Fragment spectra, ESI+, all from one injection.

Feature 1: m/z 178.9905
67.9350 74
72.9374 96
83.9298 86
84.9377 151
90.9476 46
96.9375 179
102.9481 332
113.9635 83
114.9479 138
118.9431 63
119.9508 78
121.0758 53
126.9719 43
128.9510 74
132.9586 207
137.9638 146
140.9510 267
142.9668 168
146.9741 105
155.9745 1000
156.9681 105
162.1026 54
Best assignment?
Likely inorganic or metal-containing ion. (p = 0.80). Retention 13.9 min.

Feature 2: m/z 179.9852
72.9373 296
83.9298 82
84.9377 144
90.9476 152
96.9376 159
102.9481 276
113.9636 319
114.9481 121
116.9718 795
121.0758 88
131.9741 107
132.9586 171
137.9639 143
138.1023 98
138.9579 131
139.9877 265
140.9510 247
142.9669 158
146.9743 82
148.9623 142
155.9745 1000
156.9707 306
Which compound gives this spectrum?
Likely inorganic or metal-containing ion. (p = 0.80). Retention 13.9 min.

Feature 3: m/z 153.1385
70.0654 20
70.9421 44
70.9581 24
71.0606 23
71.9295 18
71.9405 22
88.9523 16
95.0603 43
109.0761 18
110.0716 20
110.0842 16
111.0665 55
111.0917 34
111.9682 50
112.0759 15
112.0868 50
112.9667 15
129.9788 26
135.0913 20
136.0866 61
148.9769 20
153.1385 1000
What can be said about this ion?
Composition C9H17N2+; not identified further. A better scan would help confirm this. Retention 13.9 min.

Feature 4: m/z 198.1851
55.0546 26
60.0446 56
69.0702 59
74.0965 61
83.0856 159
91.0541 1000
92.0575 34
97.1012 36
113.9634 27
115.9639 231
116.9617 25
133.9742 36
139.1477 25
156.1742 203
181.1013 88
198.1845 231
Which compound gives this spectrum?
Likely formula C12H23NO ([M+H]+, ion C12H24NO+). (p = 0.84). Retention 13.9 min.
Annotated peaks: m/z 60.0446 C2H6NO+; m/z 69.0702 C5H9+; m/z 74.0965 C4H12N+; m/z 83.0856 C6H11+; m/z 91.0541 C7H7+; m/z 156.1742 C10H22N+ (C2H2O lost); m/z 198.1845 C12H24NO+ (precursor)

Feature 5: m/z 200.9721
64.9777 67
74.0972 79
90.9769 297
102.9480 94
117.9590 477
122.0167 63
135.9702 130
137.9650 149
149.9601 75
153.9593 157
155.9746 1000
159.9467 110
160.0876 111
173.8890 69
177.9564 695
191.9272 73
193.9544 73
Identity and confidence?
Likely inorganic or metal-containing ion. (p = 0.80). Retention 13.9 min.

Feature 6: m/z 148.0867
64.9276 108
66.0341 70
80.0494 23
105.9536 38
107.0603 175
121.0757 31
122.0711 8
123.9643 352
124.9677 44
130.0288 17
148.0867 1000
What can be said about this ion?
Composition C8H10N3+; not identified further. Retention 13.9 min.

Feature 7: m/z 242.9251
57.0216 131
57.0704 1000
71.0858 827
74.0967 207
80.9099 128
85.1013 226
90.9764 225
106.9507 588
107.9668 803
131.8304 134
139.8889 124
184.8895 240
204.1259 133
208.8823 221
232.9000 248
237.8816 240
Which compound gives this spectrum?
Likely inorganic or metal-containing ion. (p = 0.80). Retention 13.9 min.

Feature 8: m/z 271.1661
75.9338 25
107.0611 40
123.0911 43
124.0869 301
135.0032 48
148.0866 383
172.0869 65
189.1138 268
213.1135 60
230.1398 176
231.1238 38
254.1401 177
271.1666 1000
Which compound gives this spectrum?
Ion formula probably C14H19N6+. (p = 0.58). Retention 13.9 min.
Annotated peaks: m/z 107.0611 C6H7N2+; m/z 123.0911 C7H11N2+; m/z 124.0869 C6H10N3+; m/z 148.0866 C8H10N3+; m/z 172.0869 C10H10N3+ (C4H9N3 lost); m/z 189.1138 C10H13N4+ (C4H6N2 lost); m/z 213.1135 C12H13N4+ (C2H6N2 lost); m/z 230.1398 C12H16N5+ (C2H3N lost); m/z 254.1401 C14H16N5+ (NH3 lost); m/z 271.1666 C14H19N6+ (precursor)

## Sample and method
MS platform: Q Exactive
Run type: blank
Method: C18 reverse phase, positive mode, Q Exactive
Data set: ONR Primary - Stool
Tags: sleep, GNPS, ONR, Stool, Metabolomics
